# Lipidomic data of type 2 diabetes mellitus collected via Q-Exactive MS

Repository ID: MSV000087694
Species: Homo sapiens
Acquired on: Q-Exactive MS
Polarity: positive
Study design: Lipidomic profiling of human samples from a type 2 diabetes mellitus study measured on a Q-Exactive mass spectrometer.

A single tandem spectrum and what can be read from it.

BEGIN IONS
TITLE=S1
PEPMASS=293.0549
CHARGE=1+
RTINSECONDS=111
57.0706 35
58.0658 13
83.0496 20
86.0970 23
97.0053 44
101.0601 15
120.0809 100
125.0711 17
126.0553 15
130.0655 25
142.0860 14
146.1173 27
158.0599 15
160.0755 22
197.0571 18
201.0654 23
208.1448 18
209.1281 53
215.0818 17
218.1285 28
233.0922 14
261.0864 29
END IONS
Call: Small ions: 130.0655 C9H8N+, 126.0553 C6H8NO2+, 125.0711 C6H9N2O+, 86.0970 C5H12N+, 83.0496 C5H7O+. Possible markers: 130.0655 (indole methylene), 86.0970 (leucine or isoleucine immonium).
